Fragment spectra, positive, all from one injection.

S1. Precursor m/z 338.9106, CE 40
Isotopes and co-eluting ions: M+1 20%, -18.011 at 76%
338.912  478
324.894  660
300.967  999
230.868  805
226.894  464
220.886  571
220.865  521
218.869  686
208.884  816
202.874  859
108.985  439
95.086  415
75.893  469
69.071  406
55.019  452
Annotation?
Likely inorganic or metal-containing ion. (p = 0.65). Eluted at 159 s.

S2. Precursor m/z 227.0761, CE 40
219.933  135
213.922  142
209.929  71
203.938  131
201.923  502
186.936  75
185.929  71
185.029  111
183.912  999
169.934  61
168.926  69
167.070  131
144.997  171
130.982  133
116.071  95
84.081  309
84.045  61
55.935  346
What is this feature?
By mass alone: 116.071 C5H10NO2+, 84.045 C4H6NO+. The spectrum may be mixed. Eluted at 148 s.

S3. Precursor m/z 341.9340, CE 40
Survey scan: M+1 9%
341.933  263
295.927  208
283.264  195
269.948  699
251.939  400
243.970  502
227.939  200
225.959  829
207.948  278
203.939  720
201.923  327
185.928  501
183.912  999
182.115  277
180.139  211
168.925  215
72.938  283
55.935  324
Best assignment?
Likely inorganic or metal-containing ion. (p = 0.80). Eluted at 136 s.

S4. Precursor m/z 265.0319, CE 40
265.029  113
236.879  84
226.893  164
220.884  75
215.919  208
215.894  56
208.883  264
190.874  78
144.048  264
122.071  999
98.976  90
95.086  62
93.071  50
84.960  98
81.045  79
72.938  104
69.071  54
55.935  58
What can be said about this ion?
Ion formula C10H10NaO7+; adduct and structure open. This ion alone may not settle the call. The spectrum may be mixed. Eluted at 157 s.

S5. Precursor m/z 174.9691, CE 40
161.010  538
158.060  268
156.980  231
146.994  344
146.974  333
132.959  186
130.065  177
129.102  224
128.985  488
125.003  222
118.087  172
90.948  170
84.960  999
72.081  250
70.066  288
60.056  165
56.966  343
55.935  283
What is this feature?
Precursor loses CO to 146.974. The spectrum may be mixed. Eluted at 145 s.

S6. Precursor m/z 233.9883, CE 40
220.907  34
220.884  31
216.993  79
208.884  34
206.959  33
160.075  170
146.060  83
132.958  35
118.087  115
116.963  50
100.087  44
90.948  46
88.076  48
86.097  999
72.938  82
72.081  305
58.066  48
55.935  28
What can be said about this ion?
Not annotated. Eluted at 135 s.

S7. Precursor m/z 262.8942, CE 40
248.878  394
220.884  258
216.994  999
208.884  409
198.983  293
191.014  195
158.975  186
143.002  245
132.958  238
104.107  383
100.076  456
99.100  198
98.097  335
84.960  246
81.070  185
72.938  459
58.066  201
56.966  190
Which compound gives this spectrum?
By mass alone: 58.066 C3H8N+. The spectrum may be mixed. Eluted at 135 s.

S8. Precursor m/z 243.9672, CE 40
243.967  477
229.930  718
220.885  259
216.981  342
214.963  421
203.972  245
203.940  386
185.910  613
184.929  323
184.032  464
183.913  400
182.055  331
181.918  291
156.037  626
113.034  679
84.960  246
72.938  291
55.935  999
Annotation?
Likely inorganic or metal-containing ion. (p = 0.65) The spectrum may be mixed. Eluted at 152 s.

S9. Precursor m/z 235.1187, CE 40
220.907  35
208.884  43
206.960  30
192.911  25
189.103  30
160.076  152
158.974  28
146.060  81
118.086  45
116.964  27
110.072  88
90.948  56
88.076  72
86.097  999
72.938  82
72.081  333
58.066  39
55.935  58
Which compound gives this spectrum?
By mass alone: 110.072 C5H8N3+, 88.076 C4H10NO+, 86.097 C5H12N+, 72.081 C4H10N+. Often a marker: 86.097 (leucine or isoleucine immonium); isomers are possible. Ranked ion formulas (unconfirmed): C11H15N4O2+, score 0.43. The spectrum may be mixed. Eluted at 155 s.

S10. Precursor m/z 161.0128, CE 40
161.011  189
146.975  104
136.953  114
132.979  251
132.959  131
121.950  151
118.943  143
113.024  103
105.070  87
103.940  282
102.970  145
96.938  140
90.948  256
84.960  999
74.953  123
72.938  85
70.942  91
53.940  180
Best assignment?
Likely inorganic or metal-containing ion. (p = 0.80) The spectrum may be mixed. Eluted at 157 s.

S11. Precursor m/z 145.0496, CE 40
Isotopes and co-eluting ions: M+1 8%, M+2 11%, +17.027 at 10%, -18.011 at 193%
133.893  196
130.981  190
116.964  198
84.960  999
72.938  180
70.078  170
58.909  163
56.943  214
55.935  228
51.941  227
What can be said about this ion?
Likely inorganic or metal-containing ion. (p = 0.80). Eluted at 138 s.

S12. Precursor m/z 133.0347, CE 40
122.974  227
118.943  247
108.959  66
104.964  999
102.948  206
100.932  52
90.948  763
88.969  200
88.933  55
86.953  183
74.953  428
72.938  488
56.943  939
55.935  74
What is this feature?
Likely inorganic or metal-containing ion. (p = 0.80) The spectrum may be mixed. Eluted at 151 s.

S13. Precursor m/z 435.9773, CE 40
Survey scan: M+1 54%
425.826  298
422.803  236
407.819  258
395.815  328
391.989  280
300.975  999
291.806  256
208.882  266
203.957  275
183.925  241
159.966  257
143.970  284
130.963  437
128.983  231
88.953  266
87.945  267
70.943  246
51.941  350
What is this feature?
Likely inorganic or metal-containing ion. (p = 0.65). Eluted at 133 s.

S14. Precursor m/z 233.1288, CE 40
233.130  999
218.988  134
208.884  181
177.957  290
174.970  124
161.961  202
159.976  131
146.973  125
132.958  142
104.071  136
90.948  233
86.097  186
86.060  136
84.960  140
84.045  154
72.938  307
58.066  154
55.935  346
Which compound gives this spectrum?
By mass alone: 86.097 C5H12N+, 86.060 C4H8NO+, 84.045 C4H6NO+, 58.066 C3H8N+. Often a marker: 86.097 (leucine or isoleucine immonium), 84.045 (glutamate or glutamine fragment); isomers are possible. The spectrum may be mixed. Eluted at 160 s.

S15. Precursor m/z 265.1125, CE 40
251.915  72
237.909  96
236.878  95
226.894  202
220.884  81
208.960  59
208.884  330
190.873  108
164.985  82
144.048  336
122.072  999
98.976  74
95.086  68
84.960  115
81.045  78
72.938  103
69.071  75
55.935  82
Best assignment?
Best ion formula, uncertain: C12H17N4OS+. Likely class: Diazines. (p = 0.89) The spectrum may be mixed. Eluted at 161 s.
Peak assignments: 69.071 C5H9+; 81.045 C4H5N2+; 95.086 C7H11+; 122.072 C6H8N3+; 144.048 C6H10NOS+

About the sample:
Organism or sample type: Triticum aestivum
Acquired on: Thermo Q Exactive HF-X Orbitrap
Sample metadata: strain: Zhengmai 7698; method: positive polarity, C18; extract: 80% methanol; material: grain; cultivar: ZM7698; sample source: wheat grains
Study: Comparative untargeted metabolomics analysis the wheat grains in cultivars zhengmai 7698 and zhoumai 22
